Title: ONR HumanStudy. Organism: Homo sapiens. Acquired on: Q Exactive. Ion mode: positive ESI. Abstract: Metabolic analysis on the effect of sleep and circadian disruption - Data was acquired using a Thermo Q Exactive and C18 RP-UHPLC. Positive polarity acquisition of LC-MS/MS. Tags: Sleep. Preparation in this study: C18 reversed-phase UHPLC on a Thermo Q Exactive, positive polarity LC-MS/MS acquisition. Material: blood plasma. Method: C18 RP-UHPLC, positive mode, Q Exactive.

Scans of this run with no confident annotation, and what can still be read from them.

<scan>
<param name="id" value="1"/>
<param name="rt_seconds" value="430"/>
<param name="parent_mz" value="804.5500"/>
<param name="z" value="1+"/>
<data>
  <Peak mz="745.4787" intensity="5" ion="C41H71NaO8P+ loss of C3H9N"/>
  <Peak mz="623.4993" intensity="6"/>
  <Peak mz="622.4880" intensity="9"/>
  <Peak mz="621.4847" intensity="20"/>
  <Peak mz="313.2728" intensity="4" ion="C19H37O3+"/>
  <Peak mz="184.0734" intensity="26"/>
  <Peak mz="146.9818" intensity="100" ion="C2H5NaO4P+"/>
  <Peak mz="119.0855" intensity="3"/>
  <Peak mz="109.1012" intensity="3"/>
  <Peak mz="95.0855" intensity="9" ion="C7H11+"/>
  <Peak mz="93.0699" intensity="4"/>
  <Peak mz="91.0542" intensity="5" ion="C7H7+"/>
  <Peak mz="86.0964" intensity="61" ion="C5H12N+"/>
  <Peak mz="85.1012" intensity="4"/>
  <Peak mz="83.0856" intensity="3"/>
  <Peak mz="81.0699" intensity="6" ion="C6H9+"/>
  <Peak mz="79.0543" intensity="3"/>
  <Peak mz="71.0857" intensity="6" ion="C5H11+"/>
  <Peak mz="71.0732" intensity="5"/>
  <Peak mz="69.0701" intensity="4"/>
  <Peak mz="67.0545" intensity="5" ion="C5H7+"/>
  <Peak mz="57.0703" intensity="8" ion="C4H9+"/>
</data>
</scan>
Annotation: Ion C44H80NNaO8P+, likely [M+Na]+ of C44H80NO8P; structure open. Likely class: Glycerophospholipids.

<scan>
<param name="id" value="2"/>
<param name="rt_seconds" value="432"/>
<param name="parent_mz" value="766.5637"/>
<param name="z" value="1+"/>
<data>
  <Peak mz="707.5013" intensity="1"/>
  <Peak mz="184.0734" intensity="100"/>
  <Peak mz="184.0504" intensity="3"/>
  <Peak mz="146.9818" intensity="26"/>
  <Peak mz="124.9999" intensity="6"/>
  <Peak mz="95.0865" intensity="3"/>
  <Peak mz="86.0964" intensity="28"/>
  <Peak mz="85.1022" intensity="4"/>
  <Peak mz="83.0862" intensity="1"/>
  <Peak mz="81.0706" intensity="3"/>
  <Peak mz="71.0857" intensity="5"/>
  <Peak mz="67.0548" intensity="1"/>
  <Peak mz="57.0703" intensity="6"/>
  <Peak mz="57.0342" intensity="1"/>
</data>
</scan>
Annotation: Low-mass fragments fit 86.0964 C5H12N+, 71.0857 C5H11+, 57.0703 C4H9+. No formula scored well. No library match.

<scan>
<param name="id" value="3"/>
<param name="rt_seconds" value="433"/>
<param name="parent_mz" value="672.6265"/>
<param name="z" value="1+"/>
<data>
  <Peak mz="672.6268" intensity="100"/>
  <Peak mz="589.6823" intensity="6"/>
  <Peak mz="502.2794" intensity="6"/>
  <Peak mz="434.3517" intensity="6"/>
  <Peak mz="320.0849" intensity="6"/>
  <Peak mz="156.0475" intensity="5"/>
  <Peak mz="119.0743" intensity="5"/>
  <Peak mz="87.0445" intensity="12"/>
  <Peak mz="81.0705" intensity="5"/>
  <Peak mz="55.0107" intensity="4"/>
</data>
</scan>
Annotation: Composition C42H83NNaO3+; not identified further. This ion alone may not settle the call.

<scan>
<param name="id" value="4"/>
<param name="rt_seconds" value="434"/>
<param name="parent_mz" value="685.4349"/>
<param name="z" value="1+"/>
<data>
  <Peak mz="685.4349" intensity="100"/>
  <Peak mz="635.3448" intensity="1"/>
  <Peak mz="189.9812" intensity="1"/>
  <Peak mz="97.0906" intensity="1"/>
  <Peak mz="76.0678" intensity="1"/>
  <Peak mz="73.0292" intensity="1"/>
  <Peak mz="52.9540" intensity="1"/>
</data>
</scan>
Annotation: Composition C42H63NaO4P+; not identified further. This ion alone may not settle the call.

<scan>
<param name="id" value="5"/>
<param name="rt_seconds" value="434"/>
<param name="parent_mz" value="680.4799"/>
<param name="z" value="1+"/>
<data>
  <Peak mz="664.4568" intensity="12"/>
  <Peak mz="663.4518" intensity="22" ion="C42H64O4P+ loss of NH3"/>
  <Peak mz="609.4111" intensity="3"/>
  <Peak mz="608.3947" intensity="21"/>
  <Peak mz="607.3911" intensity="39" ion="C38H56O4P+ loss of C4H11N"/>
  <Peak mz="553.3442" intensity="3"/>
  <Peak mz="552.3326" intensity="18"/>
  <Peak mz="551.3292" intensity="43" ion="C34H48O4P+"/>
  <Peak mz="551.2510" intensity="1"/>
  <Peak mz="497.2834" intensity="3"/>
  <Peak mz="496.2693" intensity="38"/>
  <Peak mz="495.2660" intensity="100" ion="C30H40O4P+"/>
  <Peak mz="495.1609" intensity="3"/>
  <Peak mz="441.2189" intensity="3"/>
  <Peak mz="440.2070" intensity="19"/>
  <Peak mz="439.2032" intensity="60" ion="C26H32O4P+"/>
  <Peak mz="384.1439" intensity="8"/>
  <Peak mz="383.1405" intensity="37" ion="C22H24O4P+"/>
  <Peak mz="328.0868" intensity="3"/>
  <Peak mz="327.0775" intensity="13" ion="C18H16O4P+"/>
  <Peak mz="147.1184" intensity="1"/>
  <Peak mz="57.0703" intensity="19" ion="C4H9+ (*C(C)(C)C)"/>
</data>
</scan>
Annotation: [M+NH4]+ of C42H63O4P, probably Tris(2,4-di-tert-butylphenyl)phosphate, CC(C)(C)c1ccc(OP(=O)(Oc2ccc(C(C)(C)C)cc2C(C)(C)C)Oc2ccc(C(C)(C)C)cc2C(C)(C)C)c(C(C)(C)C)c1.
Ranked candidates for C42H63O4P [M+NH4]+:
- Tris(2,4-di-tert-butylphenyl)phosphate, CC(C)(C)c1ccc(OP(=O)(Oc2ccc(C(C)(C)C)cc2C(C)(C)C)Oc2ccc(C(C)(C)C)cc2C(C)(C)C)c(C(C)(C)C)c1: 86%
- other: 14%

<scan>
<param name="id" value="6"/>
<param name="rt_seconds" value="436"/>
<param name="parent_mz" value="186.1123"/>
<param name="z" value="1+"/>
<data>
  <Peak mz="186.1127" intensity="45" ion="precursor"/>
  <Peak mz="163.9648" intensity="10"/>
  <Peak mz="146.9825" intensity="4"/>
  <Peak mz="144.9841" intensity="7"/>
  <Peak mz="141.9835" intensity="5"/>
  <Peak mz="134.9623" intensity="14"/>
  <Peak mz="123.9644" intensity="12"/>
  <Peak mz="121.9662" intensity="31"/>
  <Peak mz="119.9753" intensity="38"/>
  <Peak mz="118.9674" intensity="20"/>
  <Peak mz="117.9803" intensity="7"/>
  <Peak mz="117.9597" intensity="11"/>
  <Peak mz="116.9732" intensity="4"/>
  <Peak mz="116.9518" intensity="17"/>
  <Peak mz="102.0642" intensity="6"/>
  <Peak mz="101.0597" intensity="100" ion="C5H9O2+ loss of C4H7NO"/>
  <Peak mz="100.0756" intensity="5" ion="C5H10NO+ loss of C4H6O2"/>
  <Peak mz="88.0483" intensity="4"/>
  <Peak mz="88.0216" intensity="8"/>
  <Peak mz="87.0440" intensity="88" ion="C4H7O2+ loss of C5H9NO"/>
  <Peak mz="60.0452" intensity="4"/>
  <Peak mz="57.0339" intensity="5" ion="C3H5O+"/>
</data>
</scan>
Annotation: Tentative composition C9H16NO3+. This ion alone may not settle the call.

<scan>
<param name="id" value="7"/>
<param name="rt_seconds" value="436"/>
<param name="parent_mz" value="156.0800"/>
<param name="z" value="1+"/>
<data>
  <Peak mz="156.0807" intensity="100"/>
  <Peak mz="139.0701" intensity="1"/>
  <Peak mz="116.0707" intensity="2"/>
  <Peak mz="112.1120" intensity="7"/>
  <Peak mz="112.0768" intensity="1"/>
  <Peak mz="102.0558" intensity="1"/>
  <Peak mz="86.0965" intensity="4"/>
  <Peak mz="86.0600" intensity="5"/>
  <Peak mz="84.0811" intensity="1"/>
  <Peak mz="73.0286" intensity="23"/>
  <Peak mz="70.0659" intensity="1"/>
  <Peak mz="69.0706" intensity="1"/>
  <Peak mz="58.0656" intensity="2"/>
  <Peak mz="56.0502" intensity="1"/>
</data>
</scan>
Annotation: No formula scored well. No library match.

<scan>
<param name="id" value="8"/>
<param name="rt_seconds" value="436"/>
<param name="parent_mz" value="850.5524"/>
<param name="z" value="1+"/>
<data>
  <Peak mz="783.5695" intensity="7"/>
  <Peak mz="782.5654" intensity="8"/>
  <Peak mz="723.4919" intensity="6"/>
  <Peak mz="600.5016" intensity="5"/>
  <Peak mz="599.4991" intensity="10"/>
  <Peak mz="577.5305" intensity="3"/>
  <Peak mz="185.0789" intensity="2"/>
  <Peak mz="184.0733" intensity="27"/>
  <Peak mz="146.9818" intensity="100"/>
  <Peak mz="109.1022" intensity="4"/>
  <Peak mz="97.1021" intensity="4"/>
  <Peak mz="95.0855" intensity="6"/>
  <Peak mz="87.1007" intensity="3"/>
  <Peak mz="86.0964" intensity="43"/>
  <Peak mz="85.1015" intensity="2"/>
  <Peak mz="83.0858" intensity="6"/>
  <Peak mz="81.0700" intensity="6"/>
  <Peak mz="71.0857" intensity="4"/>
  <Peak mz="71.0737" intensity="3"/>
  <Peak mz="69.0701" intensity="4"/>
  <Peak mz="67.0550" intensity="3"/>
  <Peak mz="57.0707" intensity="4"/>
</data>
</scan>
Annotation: Low-mass fragments fit 95.0855 C7H11+, 86.0964 C5H12N+, 83.0858 C6H11+, 81.0700 C6H9+. No formula scored well. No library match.
